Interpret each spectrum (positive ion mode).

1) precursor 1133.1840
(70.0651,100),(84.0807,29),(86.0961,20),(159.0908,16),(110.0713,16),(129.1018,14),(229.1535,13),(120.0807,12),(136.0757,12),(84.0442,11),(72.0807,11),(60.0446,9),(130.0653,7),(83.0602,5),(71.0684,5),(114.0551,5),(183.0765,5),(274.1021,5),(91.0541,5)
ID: By mass alone: 136.0757 C8H10NO+, 130.0653 C9H8N+, 129.1018 C6H13N2O+, 120.0807 C8H10N+, 110.0713 C5H8N3+, 86.0961 C5H12N+, 84.0807 C5H10N+, 84.0442 C4H6NO+, 83.0602 C4H7N2+, 72.0807 C4H10N+, 70.0651 C4H8N+, 60.0446 C2H6NO+. RT = 4.7 min

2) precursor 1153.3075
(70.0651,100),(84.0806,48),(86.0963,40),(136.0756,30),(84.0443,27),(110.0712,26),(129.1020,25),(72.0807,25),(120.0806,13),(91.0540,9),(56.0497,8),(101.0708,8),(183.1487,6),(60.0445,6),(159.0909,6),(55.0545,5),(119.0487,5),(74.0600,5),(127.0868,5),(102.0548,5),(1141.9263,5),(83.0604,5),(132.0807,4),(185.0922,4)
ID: By mass alone: 159.0909 C10H11N2+, 136.0756 C8H10NO+, 129.1020 C6H13N2O+, 127.0868 C6H11N2O+, 120.0806 C8H10N+, 110.0712 C5H8N3+, 101.0708 C4H9N2O+, 91.0540 C7H7+, 86.0963 C5H12N+, 84.0806 C5H10N+, 84.0443 C4H6NO+, 74.0600 C3H8NO+, 72.0807 C4H10N+, 70.0651 C4H8N+, 60.0445 C2H6NO+, 56.0497 C3H6N+, 55.0545 C4H7+. RT = 4.7 min

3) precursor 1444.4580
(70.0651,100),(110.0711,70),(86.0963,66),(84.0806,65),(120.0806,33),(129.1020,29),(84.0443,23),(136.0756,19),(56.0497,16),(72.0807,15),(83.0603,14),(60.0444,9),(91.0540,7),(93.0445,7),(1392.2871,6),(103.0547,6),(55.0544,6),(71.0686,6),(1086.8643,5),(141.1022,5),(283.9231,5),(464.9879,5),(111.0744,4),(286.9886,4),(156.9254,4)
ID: By mass alone: 136.0756 C8H10NO+, 129.1020 C6H13N2O+, 120.0806 C8H10N+, 110.0711 C5H8N3+, 103.0547 C8H7+, 93.0445 C5H5N2+, 91.0540 C7H7+, 86.0963 C5H12N+, 84.0806 C5H10N+, 84.0443 C4H6NO+, 83.0603 C4H7N2+, 72.0807 C4H10N+, 70.0651 C4H8N+, 60.0444 C2H6NO+, 56.0497 C3H6N+, 55.0544 C4H7+. RT = 4.7 min

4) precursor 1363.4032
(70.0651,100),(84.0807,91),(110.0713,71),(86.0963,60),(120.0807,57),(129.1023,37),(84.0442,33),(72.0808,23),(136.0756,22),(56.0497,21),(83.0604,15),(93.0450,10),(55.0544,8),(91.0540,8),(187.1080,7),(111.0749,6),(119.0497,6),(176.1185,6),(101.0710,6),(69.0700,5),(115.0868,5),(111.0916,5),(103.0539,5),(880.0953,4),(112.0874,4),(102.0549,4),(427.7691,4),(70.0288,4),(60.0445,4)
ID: By mass alone: 136.0756 C8H10NO+, 129.1023 C6H13N2O+, 120.0807 C8H10N+, 115.0868 C5H11N2O+, 110.0713 C5H8N3+, 101.0710 C4H9N2O+, 93.0450 C5H5N2+, 91.0540 C7H7+, 86.0963 C5H12N+, 84.0807 C5H10N+, 84.0442 C4H6NO+, 83.0604 C4H7N2+, 72.0808 C4H10N+, 70.0651 C4H8N+, 69.0700 C5H9+, 56.0497 C3H6N+, 55.0544 C4H7+. RT = 4.7 min

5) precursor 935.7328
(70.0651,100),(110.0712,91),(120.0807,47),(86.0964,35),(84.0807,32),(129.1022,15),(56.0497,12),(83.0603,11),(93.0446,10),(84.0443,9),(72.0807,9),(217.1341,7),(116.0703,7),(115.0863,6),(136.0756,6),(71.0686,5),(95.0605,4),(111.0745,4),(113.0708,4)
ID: By mass alone: 136.0756 C8H10NO+, 129.1022 C6H13N2O+, 120.0807 C8H10N+, 116.0703 C5H10NO2+, 115.0863 C5H11N2O+, 110.0712 C5H8N3+, 93.0446 C5H5N2+, 86.0964 C5H12N+, 84.0807 C5H10N+, 84.0443 C4H6NO+, 83.0603 C4H7N2+, 72.0807 C4H10N+, 70.0651 C4H8N+, 56.0497 C3H6N+. RT = 4.7 min

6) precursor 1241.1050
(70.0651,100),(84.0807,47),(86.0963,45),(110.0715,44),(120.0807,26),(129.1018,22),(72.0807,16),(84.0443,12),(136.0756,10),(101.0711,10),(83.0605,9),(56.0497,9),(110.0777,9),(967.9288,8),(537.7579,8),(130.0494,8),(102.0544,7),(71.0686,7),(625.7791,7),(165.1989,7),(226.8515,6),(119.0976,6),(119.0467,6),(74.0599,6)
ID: By mass alone: 136.0756 C8H10NO+, 130.0494 C5H8NO3+, 129.1018 C6H13N2O+, 120.0807 C8H10N+, 110.0715 C5H8N3+, 102.0544 C4H8NO2+, 101.0711 C4H9N2O+, 86.0963 C5H12N+, 84.0807 C5H10N+, 84.0443 C4H6NO+, 83.0605 C4H7N2+, 74.0599 C3H8NO+, 72.0807 C4H10N+, 70.0651 C4H8N+, 56.0497 C3H6N+. RT = 4.7 min

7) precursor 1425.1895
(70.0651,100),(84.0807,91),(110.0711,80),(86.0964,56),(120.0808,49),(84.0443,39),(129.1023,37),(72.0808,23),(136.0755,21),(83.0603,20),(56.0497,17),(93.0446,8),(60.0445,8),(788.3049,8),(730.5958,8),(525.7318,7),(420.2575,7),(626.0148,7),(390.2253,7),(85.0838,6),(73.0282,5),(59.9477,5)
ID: By mass alone: 136.0755 C8H10NO+, 129.1023 C6H13N2O+, 120.0808 C8H10N+, 110.0711 C5H8N3+, 93.0446 C5H5N2+, 86.0964 C5H12N+, 84.0807 C5H10N+, 84.0443 C4H6NO+, 83.0603 C4H7N2+, 73.0282 C3H5O2+, 72.0808 C4H10N+, 70.0651 C4H8N+, 60.0445 C2H6NO+, 56.0497 C3H6N+. RT = 4.8 min

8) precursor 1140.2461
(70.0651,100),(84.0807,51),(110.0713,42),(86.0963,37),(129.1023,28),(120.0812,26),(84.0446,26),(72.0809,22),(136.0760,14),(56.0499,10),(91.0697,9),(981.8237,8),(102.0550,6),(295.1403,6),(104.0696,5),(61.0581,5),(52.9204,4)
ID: By mass alone: 136.0760 C8H10NO+, 129.1023 C6H13N2O+, 120.0812 C8H10N+, 110.0713 C5H8N3+, 102.0550 C4H8NO2+, 86.0963 C5H12N+, 84.0807 C5H10N+, 84.0446 C4H6NO+, 72.0809 C4H10N+, 70.0651 C4H8N+, 56.0499 C3H6N+. RT = 4.8 min

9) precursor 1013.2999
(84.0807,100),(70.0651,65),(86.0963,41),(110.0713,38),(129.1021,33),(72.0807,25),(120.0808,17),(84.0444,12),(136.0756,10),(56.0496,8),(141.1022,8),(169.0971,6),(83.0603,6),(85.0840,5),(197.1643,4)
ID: By mass alone: 169.0971 C8H13N2O2+, 141.1022 C7H13N2O+, 136.0756 C8H10NO+, 129.1021 C6H13N2O+, 120.0808 C8H10N+, 110.0713 C5H8N3+, 86.0963 C5H12N+, 84.0807 C5H10N+, 84.0444 C4H6NO+, 83.0603 C4H7N2+, 72.0807 C4H10N+, 70.0651 C4H8N+, 56.0496 C3H6N+. RT = 4.8 min

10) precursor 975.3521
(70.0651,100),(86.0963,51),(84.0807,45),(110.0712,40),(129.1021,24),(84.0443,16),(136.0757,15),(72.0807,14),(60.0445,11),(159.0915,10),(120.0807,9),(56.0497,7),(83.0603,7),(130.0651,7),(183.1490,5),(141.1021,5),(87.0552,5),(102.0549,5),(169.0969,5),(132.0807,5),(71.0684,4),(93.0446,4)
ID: By mass alone: 159.0915 C10H11N2+, 141.1021 C7H13N2O+, 136.0757 C8H10NO+, 130.0651 C9H8N+, 129.1021 C6H13N2O+, 120.0807 C8H10N+, 110.0712 C5H8N3+, 102.0549 C4H8NO2+, 87.0552 C3H7N2O+, 86.0963 C5H12N+, 84.0807 C5H10N+, 84.0443 C4H6NO+, 83.0603 C4H7N2+, 72.0807 C4H10N+, 70.0651 C4H8N+, 60.0445 C2H6NO+, 56.0497 C3H6N+. RT = 4.8 min

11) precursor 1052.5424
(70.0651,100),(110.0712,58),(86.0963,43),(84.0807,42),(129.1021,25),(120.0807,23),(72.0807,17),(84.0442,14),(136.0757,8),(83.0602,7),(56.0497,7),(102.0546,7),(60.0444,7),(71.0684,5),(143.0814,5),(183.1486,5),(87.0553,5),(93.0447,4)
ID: By mass alone: 143.0814 C6H11N2O2+, 136.0757 C8H10NO+, 129.1021 C6H13N2O+, 120.0807 C8H10N+, 110.0712 C5H8N3+, 102.0546 C4H8NO2+, 86.0963 C5H12N+, 84.0807 C5H10N+, 84.0442 C4H6NO+, 83.0602 C4H7N2+, 72.0807 C4H10N+, 70.0651 C4H8N+, 60.0444 C2H6NO+, 56.0497 C3H6N+. RT = 4.8 min

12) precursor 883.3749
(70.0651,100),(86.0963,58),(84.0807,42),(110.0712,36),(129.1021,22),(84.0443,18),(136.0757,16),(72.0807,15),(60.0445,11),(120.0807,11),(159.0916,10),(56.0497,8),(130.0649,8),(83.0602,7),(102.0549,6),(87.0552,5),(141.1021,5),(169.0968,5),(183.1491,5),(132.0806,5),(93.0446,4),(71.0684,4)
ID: By mass alone: 169.0968 C8H13N2O2+, 159.0916 C10H11N2+, 141.1021 C7H13N2O+, 136.0757 C8H10NO+, 130.0649 C9H8N+, 129.1021 C6H13N2O+, 120.0807 C8H10N+, 110.0712 C5H8N3+, 102.0549 C4H8NO2+, 87.0552 C3H7N2O+, 86.0963 C5H12N+, 84.0807 C5H10N+, 84.0443 C4H6NO+, 83.0602 C4H7N2+, 72.0807 C4H10N+, 70.0651 C4H8N+, 60.0445 C2H6NO+, 56.0497 C3H6N+. RT = 4.8 min

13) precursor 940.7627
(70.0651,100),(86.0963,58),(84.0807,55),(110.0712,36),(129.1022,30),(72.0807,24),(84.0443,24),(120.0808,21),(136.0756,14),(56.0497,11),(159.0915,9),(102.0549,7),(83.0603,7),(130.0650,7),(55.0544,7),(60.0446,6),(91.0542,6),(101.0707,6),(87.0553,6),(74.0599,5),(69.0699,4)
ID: By mass alone: 159.0915 C10H11N2+, 136.0756 C8H10NO+, 130.0650 C9H8N+, 129.1022 C6H13N2O+, 120.0808 C8H10N+, 110.0712 C5H8N3+, 102.0549 C4H8NO2+, 101.0707 C4H9N2O+, 91.0542 C7H7+, 87.0553 C3H7N2O+, 86.0963 C5H12N+, 84.0807 C5H10N+, 84.0443 C4H6NO+, 83.0603 C4H7N2+, 72.0807 C4H10N+, 70.0651 C4H8N+, 60.0446 C2H6NO+, 56.0497 C3H6N+, 55.0544 C4H7+. RT = 4.8 min

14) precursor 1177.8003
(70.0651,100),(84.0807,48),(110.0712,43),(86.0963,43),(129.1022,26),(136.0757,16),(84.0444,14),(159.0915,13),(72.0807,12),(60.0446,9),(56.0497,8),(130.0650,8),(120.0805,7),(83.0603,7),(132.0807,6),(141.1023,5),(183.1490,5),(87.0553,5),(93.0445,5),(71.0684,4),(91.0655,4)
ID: By mass alone: 159.0915 C10H11N2+, 136.0757 C8H10NO+, 132.0807 C9H10N+, 130.0650 C9H8N+, 129.1022 C6H13N2O+, 120.0805 C8H10N+, 110.0712 C5H8N3+, 86.0963 C5H12N+, 84.0807 C5H10N+, 84.0444 C4H6NO+, 83.0603 C4H7N2+, 72.0807 C4H10N+, 70.0651 C4H8N+, 60.0446 C2H6NO+, 56.0497 C3H6N+. RT = 4.8 min

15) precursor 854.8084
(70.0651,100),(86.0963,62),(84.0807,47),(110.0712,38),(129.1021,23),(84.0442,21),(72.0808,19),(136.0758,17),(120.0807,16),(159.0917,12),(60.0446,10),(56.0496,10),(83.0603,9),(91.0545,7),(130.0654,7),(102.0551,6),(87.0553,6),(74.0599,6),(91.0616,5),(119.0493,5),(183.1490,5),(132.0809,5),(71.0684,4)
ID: By mass alone: 159.0917 C10H11N2+, 136.0758 C8H10NO+, 130.0654 C9H8N+, 129.1021 C6H13N2O+, 120.0807 C8H10N+, 110.0712 C5H8N3+, 102.0551 C4H8NO2+, 91.0545 C7H7+, 87.0553 C3H7N2O+, 86.0963 C5H12N+, 84.0807 C5H10N+, 84.0442 C4H6NO+, 83.0603 C4H7N2+, 74.0599 C3H8NO+, 72.0808 C4H10N+, 70.0651 C4H8N+, 60.0446 C2H6NO+, 56.0496 C3H6N+. RT = 4.8 min

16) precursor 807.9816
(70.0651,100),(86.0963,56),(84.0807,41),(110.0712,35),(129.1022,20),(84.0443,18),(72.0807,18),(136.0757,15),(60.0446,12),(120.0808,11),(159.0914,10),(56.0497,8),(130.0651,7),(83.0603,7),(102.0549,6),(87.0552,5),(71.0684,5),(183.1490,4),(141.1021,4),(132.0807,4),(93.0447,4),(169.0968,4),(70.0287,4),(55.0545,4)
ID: By mass alone: 159.0914 C10H11N2+, 136.0757 C8H10NO+, 130.0651 C9H8N+, 129.1022 C6H13N2O+, 120.0808 C8H10N+, 110.0712 C5H8N3+, 102.0549 C4H8NO2+, 87.0552 C3H7N2O+, 86.0963 C5H12N+, 84.0807 C5H10N+, 84.0443 C4H6NO+, 83.0603 C4H7N2+, 72.0807 C4H10N+, 70.0651 C4H8N+, 60.0446 C2H6NO+, 56.0497 C3H6N+. RT = 4.8 min

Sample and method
Sample origin: Mus musculus
Mass spectrometer: Q Exactive
Extract: 70% methanol
Genotype: Baat knockout
Material: cecum
Project: BAAT knockout mouse metabolome
Keywords: Mouse, bile acid, BAAT
